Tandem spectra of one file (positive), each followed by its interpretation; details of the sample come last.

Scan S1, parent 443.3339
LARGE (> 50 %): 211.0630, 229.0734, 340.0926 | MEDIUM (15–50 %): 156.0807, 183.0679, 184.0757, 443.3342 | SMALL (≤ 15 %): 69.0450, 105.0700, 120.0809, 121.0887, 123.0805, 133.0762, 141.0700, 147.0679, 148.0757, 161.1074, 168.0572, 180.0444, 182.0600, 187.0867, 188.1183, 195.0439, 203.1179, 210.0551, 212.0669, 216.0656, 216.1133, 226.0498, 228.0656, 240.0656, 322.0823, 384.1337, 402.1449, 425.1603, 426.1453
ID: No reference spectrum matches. No confident formula. By mass alone: 156.0807 C11H10N+, 120.0809 C8H10N+, 105.0700 C8H9+, 69.0450 C3H5N2+. The spectrum may be mixed. Retention 10.9 min. Energy setting: 35.

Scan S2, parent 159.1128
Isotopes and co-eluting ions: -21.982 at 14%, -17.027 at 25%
LARGE (> 50 %): 56.0496 [C3H6N+], 130.0498 | MEDIUM (15–50 %): 72.0445 [C3H6NO+ (loss of C4H9NO)], 75.0441 [C3H7O2+ (loss of C4H8N2)], 83.0605 [C4H7N2+ (loss of C3H8O2)], 85.0760 [C4H9N2+ (loss of C3H6O2)], 102.0550 [C4H8NO2+ (loss of C3H7N)], 115.0865 [C5H11N2O+ (loss of C2H4O)], 131.0814 [C5H11N2O2+ (loss of C2H4)], 159.1127 [C7H15N2O2+ (precursor)] | SMALL (≤ 15 %): 58.0653 [C3H8N+], 70.0651 [C4H8N+ (loss of C3H7NO2)], 71.0604 [C3H7N2+ (loss of C4H8O2)], 72.0811 [C4H10N+ (loss of C3H5NO2)], 73.0285 [C3H5O2+ (loss of C4H10N2)], 79.1040, 81.0702 [C6H9+ (loss of CH6N2O2)], 86.0602 [C4H8NO+ (loss of C3H7NO)], 88.0396 [C3H6NO2+ (loss of C4H9N)], 99.0918 [C5H11N2+ (loss of C2H4O2)], 124.0626, 127.0503, 129.0659 [C5H9N2O2+ (loss of C2H6)], 129.1024 [C6H13N2O+ (loss of CH2O)]
ID: Ion formula probably C7H15N2O2+. Estimated probability 0.76. Retention 10.9 min. Energy setting: 35.

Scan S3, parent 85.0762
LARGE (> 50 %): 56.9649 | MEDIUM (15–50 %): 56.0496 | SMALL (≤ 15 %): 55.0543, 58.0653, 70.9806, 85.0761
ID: Ion formula C4H9N2+; adduct and structure open. Possibly formed in the source. Much of the strong signal is not assigned to this ion. The spectrum may be mixed. Retention 11.0 min. Energy setting: 35.

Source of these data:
Mass spectrometer: Thermo Orbitrap ID-X tribrid
Run type: pooled QC
Sample metadata: material: Blood (plasma); chromatography: Reversed phase; Thermo Accucore C18 (100 2.1mm, 2.6um)
Dataset: Metabolomics of COVID patients
Repository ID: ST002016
